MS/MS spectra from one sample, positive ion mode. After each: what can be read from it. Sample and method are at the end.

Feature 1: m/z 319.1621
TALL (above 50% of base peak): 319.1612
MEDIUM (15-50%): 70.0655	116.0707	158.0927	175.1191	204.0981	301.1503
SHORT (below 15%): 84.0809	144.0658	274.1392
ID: Ion C12H23N4O6+, likely [M+H]+ of C12H22N4O6; structure open. Likely class: Carboxylic acids and derivatives. Elutes at 15 s.
Peak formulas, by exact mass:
- 319.1612 precursor
- 301.1503 C12H21N4O5+
- 274.1392 C11H20N3O5+
- 204.0981 C7H14N3O4+
- 175.1191 C6H15N4O2+
- 158.0927 C6H12N3O2+
- 144.0658 C6H10NO3+
- 116.0707 C5H10NO2+
- 84.0809 C5H10N+
- 70.0655 C4H8N+
Ranked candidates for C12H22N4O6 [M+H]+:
- 32% Imidazolone A, NC(CCCN=C1NC(=O)C(CC(O)C(O)CO)N1)C(=O)O
- 9% NC1=NC(CC(O)C(O)CO)C(=O)N1CCCC(N)C(=O)O
- 7% N=C1NC(=O)C(CC(O)C(O)CO)N1CCCC(N)C(=O)O
- 4% CC1(O)NC(=NCCCC(N)C(=O)O)NC(C)(C(=O)O)C1O
- 48% none of these

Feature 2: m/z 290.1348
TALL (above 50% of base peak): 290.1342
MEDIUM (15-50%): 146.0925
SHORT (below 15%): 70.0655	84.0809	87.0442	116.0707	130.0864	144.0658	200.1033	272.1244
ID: Ion formula probably C11H20N3O6+. A better scan would help confirm this. Elutes at 17 s.
Peak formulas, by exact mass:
- 290.1342 precursor
- 272.1244 C11H18N3O5+
- 200.1033 C8H14N3O3+
- 146.0925 C5H12N3O2+
- 144.0658 C6H10NO3+
- 130.0864 C6H12NO2+
- 116.0707 C5H10NO2+
- 87.0442 C4H7O2+
- 84.0809 C5H10N+
- 70.0655 C4H8N+

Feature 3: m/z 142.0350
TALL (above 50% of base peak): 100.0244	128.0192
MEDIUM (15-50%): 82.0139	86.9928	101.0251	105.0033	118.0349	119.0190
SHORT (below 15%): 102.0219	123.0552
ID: Probably not a sample metabolite as such: magnesium adduct ion, MgC4H8NO3+. Elutes at 17 s.

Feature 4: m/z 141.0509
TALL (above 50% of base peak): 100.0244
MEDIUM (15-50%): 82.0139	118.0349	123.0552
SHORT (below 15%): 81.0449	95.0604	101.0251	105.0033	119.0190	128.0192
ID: Probably not a sample metabolite as such: magnesium adduct ion, MgC4H9N2O2+. Elutes at 15 s.

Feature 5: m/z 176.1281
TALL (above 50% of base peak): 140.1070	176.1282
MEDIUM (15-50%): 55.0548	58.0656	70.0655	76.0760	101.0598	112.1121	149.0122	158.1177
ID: Tentatively 5-(2-hydroxypropylamino)pentanoic acid, CC(O)CNCCCCC(=O)O (C8H17NO3, [M+H]+). Elutes at 18 s.
Peak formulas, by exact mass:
- 176.1282 precursor
- 158.1177 C8H16NO2+
- 140.1070 C8H14NO+
- 112.1121 C7H14N+
- 101.0598 C5H9O2+
- 76.0760 C3H10NO+
- 70.0655 C4H8N+
- 58.0656 C3H8N+
- 55.0548 C4H7+
Ranked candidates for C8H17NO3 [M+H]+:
- 62% 5-(2-hydroxypropylamino)pentanoic acid, CC(O)CNCCCCC(=O)O
- 9% 5-(3-hydroxypropylamino)pentanoic acid, O=C(O)CCCCNCCCO
- 29% none of these

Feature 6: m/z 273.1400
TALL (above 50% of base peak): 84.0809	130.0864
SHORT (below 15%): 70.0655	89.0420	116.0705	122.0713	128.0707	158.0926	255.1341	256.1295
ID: Ion formula probably C10H22N2NaO5+. Another ion of the same compound would help confirm this. Elutes at 16 s.
Peak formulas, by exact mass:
- 130.0864 C6H12NO2+
- 128.0707 C6H10NO2+
- 116.0705 C5H10NO2+
- 84.0809 C5H10N+
- 70.0655 C4H8N+

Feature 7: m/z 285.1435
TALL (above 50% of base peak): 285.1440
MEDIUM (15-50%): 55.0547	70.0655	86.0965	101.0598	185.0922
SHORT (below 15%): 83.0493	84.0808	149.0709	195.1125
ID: Ion formula probably C13H21N2O5+. Elutes at 18 s.
Peak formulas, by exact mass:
- 285.1440 precursor
- 195.1125 C10H15N2O2+
- 185.0922 C8H13N2O3+
- 149.0709 C8H9N2O+
- 101.0598 C5H9O2+
- 86.0965 C5H12N+
- 84.0808 C5H10N+
- 83.0493 C5H7O+
- 70.0655 C4H8N+
- 55.0547 C4H7+

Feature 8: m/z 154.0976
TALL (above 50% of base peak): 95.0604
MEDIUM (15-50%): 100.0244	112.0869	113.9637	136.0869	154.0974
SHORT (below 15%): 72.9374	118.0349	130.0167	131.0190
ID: Ion formula probably C7H12N3O+. Another ion of the same compound would help confirm this. Elutes at 18 s.
Peak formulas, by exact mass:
- 154.0974 precursor
- 136.0869 C7H10N3+
- 112.0869 C5H10N3+
- 95.0604 C5H7N2+

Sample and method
Sample origin: Rattus norvegicus
Mass spectrometer: Q Exactive
Preparation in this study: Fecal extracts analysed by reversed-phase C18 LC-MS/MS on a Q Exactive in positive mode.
Treatment: prebiotic diet
Material: feces
Study: ONR Primary - Rat - fecal
Keywords: ONR, Stool, metabolomics, sleep, GNPS
Repository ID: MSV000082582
